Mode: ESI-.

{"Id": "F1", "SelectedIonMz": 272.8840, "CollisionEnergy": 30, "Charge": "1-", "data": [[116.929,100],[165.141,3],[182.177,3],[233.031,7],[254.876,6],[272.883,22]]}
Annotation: Reads as inorganic or metal-containing ion. Confidence 0.65. Eluted at 71 s.

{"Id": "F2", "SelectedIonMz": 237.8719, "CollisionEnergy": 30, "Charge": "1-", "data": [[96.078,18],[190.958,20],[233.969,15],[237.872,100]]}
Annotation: Reads as inorganic or metal-containing ion. A better scan would help confirm this. Confidence 0.78. Eluted at 71 s.

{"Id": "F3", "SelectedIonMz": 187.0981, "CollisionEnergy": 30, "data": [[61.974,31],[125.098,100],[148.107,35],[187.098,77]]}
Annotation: Ion C9H15O4-, likely [M-H]- of C9H16O4; structure open. Confidence 0.83. The spectrum may be mixed. Eluted at 71 s.
Peaks: 125.098: C8H13O- (CH2O3 lost); 187.098: C9H15O4- (precursor)
Structure candidates for C9H16O4 [M-H]-, most likely first: Azelaic acid, O=C(O)CCCCCCCC(=O)O, p=0.43; not listed, p=0.57

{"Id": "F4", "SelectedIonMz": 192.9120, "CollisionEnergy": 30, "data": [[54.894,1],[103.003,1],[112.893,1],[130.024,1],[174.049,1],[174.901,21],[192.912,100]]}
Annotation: Reads as inorganic or metal-containing ion. A better scan would help confirm this. Confidence 0.78. Eluted at 71 s.

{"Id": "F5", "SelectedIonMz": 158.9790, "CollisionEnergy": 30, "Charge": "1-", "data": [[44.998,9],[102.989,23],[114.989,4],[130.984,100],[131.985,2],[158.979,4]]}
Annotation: Probably not a sample metabolite as such: magnesium adduct ion, MgC3H3O6-. Confidence 0.86. Eluted at 72 s.

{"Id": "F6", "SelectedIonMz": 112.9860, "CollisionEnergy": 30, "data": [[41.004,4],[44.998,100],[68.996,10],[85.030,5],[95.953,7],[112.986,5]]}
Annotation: Best ion formula, uncertain: C2F3O2-. Some main peaks are unassigned, so the spectrum may be mixed. Eluted at 72 s.

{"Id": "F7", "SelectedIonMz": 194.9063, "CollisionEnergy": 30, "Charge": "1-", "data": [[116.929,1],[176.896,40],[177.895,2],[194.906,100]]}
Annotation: Reads as inorganic or metal-containing ion. Confidence 0.80. Eluted at 72 s.

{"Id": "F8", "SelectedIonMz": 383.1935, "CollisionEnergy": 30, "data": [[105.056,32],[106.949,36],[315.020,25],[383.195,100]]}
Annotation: Best ion formula, uncertain: C16H31O10-. Eluted at 74 s.

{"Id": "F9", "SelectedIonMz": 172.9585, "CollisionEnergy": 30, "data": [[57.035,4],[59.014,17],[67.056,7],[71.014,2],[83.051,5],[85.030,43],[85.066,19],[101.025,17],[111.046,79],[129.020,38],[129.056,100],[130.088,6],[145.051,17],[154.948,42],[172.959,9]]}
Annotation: Precursor loses H2O to 154.948. No confident formula. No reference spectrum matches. The spectrum may be mixed. Eluted at 74 s.

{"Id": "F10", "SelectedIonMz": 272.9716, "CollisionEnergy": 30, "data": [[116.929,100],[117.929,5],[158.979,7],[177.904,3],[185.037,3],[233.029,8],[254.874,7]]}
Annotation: Reads as inorganic or metal-containing ion. Confidence 0.80. The spectrum may be mixed. Eluted at 74 s.

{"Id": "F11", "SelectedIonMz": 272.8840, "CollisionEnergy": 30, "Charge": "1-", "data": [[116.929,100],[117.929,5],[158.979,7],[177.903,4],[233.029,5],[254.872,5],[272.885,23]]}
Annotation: Reads as inorganic or metal-containing ion. Confidence 0.80. Eluted at 75 s.

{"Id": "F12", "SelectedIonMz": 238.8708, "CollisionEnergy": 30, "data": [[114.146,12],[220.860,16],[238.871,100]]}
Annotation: Reads as inorganic or metal-containing ion. A better scan would help confirm this. Confidence 0.78. Eluted at 75 s.

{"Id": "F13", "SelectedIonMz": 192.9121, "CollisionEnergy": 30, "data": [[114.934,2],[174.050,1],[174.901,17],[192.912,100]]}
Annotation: Reads as inorganic or metal-containing ion. Confidence 0.80. Eluted at 75 s.

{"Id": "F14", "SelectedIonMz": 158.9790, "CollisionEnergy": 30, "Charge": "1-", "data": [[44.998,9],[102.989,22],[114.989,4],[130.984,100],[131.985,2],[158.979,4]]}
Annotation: Probably not a sample metabolite as such: magnesium adduct ion, MgC3H3O6-. Confidence 0.86. Eluted at 76 s.

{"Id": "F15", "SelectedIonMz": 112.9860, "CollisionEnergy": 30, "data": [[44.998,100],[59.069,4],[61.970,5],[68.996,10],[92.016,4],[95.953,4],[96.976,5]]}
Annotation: Best ion formula, uncertain: C2F3O2-. Some main peaks are unassigned, so the spectrum may be mixed. Eluted at 76 s.

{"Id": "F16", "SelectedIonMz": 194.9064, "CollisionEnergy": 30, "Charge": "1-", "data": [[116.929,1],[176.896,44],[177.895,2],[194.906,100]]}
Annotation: Reads as inorganic or metal-containing ion. Confidence 0.80. Eluted at 76 s.

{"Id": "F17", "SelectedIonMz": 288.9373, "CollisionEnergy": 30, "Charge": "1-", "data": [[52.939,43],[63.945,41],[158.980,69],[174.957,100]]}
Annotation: Reads as inorganic or metal-containing ion. Confidence 0.65. Eluted at 77 s.

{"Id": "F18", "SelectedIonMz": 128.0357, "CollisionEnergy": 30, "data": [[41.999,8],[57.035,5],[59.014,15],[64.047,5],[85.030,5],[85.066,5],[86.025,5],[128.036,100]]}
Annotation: Best ion formula, uncertain: C5H6NO3-. A better scan would help confirm this. Confidence 0.89. Eluted at 77 s.
Peaks: 41.999: CNO- (C4H6O2 lost); 57.035: C3H5O- (C2HNO2 lost); 59.014: C2H3O2- (C3H3NO lost); 85.030: C4H5O2- (HNCO lost); 86.025: C3H4NO2- (C2H2O lost); 128.036: C5H6NO3- (precursor)
Structure candidates for C5H7NO3 [M-H]-, most likely first: dimethadione, CC1(C)OC(=O)N=C1O, p=0.28; Pyroglutamic acid, O=C1CCC(C(=O)O)N1, p=0.11; 3-methyl-4-oxoazetidine-2-carboxylic acid, CC1C(=O)NC1C(=O)O, p=0.04; not listed, p=0.57

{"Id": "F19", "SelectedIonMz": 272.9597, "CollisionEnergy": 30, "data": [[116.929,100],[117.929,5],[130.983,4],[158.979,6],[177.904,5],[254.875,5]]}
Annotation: Reads as inorganic or metal-containing ion. Confidence 0.80. The spectrum may be mixed. Eluted at 77 s.

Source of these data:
MS platform: Thermo Orbitrap Exploris 120
Run details: material: sterilized milk culture; treatment: thermophilic isolate inoculated, 55 C for 48 hours; group: thermophile; method: negative ion mode; strain: isolate FR1; chromatography: Reversed phase; ACQUITY UPLC HSS T3 (150 x 2.1mm,1.8um)
Project: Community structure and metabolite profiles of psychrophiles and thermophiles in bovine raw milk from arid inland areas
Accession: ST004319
